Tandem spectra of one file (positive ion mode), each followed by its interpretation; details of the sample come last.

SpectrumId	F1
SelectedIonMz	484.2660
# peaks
85.098 : 70
86.098 : 101 C5H12N+
95.083 : 78
99.124 : 76
106.050 : 289 C3H8NO3+
149.132 : 76 C11H17+
150.105 : 72
153.051 : 66
155.013 : 258
173.022 : 105
182.078 : 68
184.080 : 149 C5H14NO6+
205.103 : 76
227.141 : 72
242.038 : 72
263.196 : 95
286.139 : 76 C10H25NO6P+
299.212 : 126
299.257 : 999 C18H35O3+
300.263 : 264
312.252 : 171 C18H34NO3+
379.222 : 194 C18H36O6P+
434.266 : 85
449.274 : 85
466.254 : 210 C21H41NO8P+
474.780 : 78
482.326 : 219
484.263 : 493 C21H43NO9P+ precursor
-> A weak lead: LPS 15:0, C21H42NO9P, [M+H]+. Retention 420 s.

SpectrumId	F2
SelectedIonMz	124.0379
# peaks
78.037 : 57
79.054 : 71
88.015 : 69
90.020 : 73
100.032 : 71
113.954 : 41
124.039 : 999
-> Tentative composition C6H6NO2+. A better scan would help confirm this. Retention 415 s.

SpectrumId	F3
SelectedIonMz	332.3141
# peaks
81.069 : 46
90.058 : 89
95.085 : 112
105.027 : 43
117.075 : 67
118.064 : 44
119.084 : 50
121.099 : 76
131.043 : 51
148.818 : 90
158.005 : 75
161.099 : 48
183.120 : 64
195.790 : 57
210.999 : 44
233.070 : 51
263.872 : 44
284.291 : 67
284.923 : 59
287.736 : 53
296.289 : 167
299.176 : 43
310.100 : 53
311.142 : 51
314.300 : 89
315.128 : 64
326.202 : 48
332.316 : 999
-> Tentative composition C19H42NO3+. A better scan would help confirm this. Retention 420 s.

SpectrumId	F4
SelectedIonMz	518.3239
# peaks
86.098 : 126 C5H12N+
104.106 : 141 C5H14NO+
133.064 : 79 C9H9O+
184.072 : 999 C5H15NO4P+
185.073 : 126
217.146 : 81
243.167 : 84
251.172 : 94
268.163 : 106
271.223 : 84
277.236 : 79 C15H33O4+
290.109 : 91
311.264 : 79
353.230 : 89
371.210 : 79
396.678 : 84
402.839 : 101
413.234 : 227
449.253 : 252
457.226 : 118
458.238 : 86
463.349 : 94
485.233 : 99
491.261 : 111
498.485 : 116
499.303 : 109
516.313 : 316
518.324 : 683 C26H49NO7P+ precursor
-> A weak lead: LPC 18:3, C26H48NO7P, [M+H]+. Retention 414 s.

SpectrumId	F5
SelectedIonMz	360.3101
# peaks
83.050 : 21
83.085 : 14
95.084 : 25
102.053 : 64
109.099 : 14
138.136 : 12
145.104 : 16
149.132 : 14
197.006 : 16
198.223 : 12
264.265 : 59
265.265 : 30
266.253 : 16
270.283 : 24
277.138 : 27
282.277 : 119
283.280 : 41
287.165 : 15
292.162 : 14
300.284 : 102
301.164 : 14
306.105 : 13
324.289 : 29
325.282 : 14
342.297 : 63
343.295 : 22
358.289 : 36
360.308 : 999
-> Tentative composition C20H42NO4+. Retention 418 s.

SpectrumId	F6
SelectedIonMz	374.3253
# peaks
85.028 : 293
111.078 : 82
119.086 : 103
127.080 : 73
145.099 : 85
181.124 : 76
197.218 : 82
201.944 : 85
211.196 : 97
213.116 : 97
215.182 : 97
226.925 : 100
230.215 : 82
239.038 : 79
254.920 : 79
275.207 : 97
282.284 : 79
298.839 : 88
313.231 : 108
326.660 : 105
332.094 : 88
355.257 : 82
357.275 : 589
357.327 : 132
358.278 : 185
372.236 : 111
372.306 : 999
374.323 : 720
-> Tentative composition C21H44NO4+. A better scan would help confirm this. Much of the strong signal is not assigned to this ion. Retention 417 s.

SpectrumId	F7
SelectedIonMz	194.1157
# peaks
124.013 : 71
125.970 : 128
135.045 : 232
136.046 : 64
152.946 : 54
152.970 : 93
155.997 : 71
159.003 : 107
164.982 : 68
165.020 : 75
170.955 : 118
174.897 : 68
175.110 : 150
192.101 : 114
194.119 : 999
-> Tentative composition C11H16NO2+. A better scan would help confirm this. Retention 414 s.

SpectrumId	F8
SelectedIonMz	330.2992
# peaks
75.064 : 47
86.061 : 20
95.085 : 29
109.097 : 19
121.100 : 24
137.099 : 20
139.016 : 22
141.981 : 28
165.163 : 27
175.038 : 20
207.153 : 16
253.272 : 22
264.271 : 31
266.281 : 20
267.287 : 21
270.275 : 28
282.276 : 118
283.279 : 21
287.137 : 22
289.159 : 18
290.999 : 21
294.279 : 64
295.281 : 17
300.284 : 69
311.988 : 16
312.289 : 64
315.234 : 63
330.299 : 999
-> Tentative composition C19H40NO3+. Retention 423 s.

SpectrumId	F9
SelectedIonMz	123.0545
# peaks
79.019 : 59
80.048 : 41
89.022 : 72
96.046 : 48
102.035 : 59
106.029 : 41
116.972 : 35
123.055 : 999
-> The ion is C6H7N2O+. Retention 418 s.

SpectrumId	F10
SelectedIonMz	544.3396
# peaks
125.000 : 59 C2H6O4P+
184.072 : 999 C5H15NO4P+
185.076 : 52
361.272 : 35
542.321 : 106
544.340 : 523 C28H51NO7P+ precursor
-> A weak lead: LPC 20:4, C28H50NO7P, [M+H]+. Retention 428 s.

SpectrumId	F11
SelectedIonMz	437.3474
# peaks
85.097 : 19
95.084 : 21 C7H11+
103.088 : 15
106.870 : 16
123.119 : 21
125.101 : 18
130.100 : 20
141.064 : 21
158.091 : 52 C6H12N3O2+
173.153 : 18
175.118 : 104 C6H15N4O2+
189.133 : 18
243.165 : 16
243.231 : 17
250.219 : 17
261.237 : 17
268.263 : 47 C17H34NO+
299.201 : 14
299.255 : 465 C18H35O3+
300.250 : 22 C17H34NO3+
335.217 : 15
378.295 : 16
379.300 : 32
419.318 : 16
420.327 : 21
421.329 : 17
422.270 : 15
437.348 : 999 C24H45N4O3+ precursor
-> Likely formula C24H44N4O3 ([M+H]+, ion C24H45N4O3+). A better scan would help confirm this. Retention 413 s.

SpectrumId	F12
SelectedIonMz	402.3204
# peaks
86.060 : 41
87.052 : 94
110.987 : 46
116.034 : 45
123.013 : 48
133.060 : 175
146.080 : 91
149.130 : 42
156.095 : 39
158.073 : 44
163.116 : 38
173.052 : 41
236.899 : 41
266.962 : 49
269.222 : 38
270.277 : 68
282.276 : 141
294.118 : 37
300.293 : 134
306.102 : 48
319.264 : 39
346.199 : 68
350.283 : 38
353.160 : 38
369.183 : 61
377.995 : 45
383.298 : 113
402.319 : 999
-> Tentative composition C22H44NO5+. A better scan would help confirm this. Retention 413 s.

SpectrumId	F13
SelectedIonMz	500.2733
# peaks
79.055 : 40
81.070 : 38
119.086 : 62 C9H11+
129.054 : 56 C6H9O3+
133.103 : 35
164.007 : 35
203.180 : 48 C15H23+
330.280 : 37
337.273 : 71
361.273 : 999
362.277 : 203
457.227 : 37
500.273 : 192 C23H44NNaO7P+ precursor
-> A weak lead: LPE 18:2, C23H44NO7P, [M+Na]+. A better scan would help confirm this. Retention 424 s.

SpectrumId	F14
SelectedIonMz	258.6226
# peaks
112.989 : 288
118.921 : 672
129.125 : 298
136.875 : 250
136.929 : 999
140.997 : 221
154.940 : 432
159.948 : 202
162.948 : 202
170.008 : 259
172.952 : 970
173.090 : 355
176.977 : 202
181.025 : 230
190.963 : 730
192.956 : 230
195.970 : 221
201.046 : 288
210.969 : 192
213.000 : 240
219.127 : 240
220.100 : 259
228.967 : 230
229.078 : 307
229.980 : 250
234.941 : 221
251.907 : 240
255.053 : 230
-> Reads as inorganic or metal-containing ion. A better scan would help confirm this. Retention 424 s.

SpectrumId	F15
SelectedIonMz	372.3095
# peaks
79.054 : 21 C6H7+
85.028 : 258 C4H5O2+
95.089 : 18
112.089 : 19
147.125 : 28
147.872 : 27
149.093 : 18
159.016 : 17
163.150 : 20
205.160 : 25
211.204 : 39 C14H27O+
214.165 : 19
236.244 : 17
247.171 : 18
262.184 : 25
270.206 : 22 C15H28NO3+
271.139 : 22
300.301 : 29
313.235 : 99 C18H33O4+
314.244 : 31
326.893 : 28
338.173 : 18
355.250 : 27
355.276 : 20
357.282 : 77
366.287 : 18
370.244 : 18
372.310 : 999 C21H42NO4+ precursor
-> Tentative composition C21H42NO4+. Class: Fatty Acyls. Retention 419 s.

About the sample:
Organism or sample type: Mus musculus
Mass spectrometer: maXis
Study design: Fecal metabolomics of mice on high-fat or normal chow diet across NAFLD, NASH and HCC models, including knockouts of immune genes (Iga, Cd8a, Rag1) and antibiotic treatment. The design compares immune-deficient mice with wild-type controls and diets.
Health: NASH, obesity
Strain: C57Bl/6
Material: feces
Method: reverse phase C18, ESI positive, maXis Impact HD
Antibiotics: none
Genotype: wild type
Treatment: high-fat diet
Time: 6 months
Extract: ethanol-water (9:1)
Study: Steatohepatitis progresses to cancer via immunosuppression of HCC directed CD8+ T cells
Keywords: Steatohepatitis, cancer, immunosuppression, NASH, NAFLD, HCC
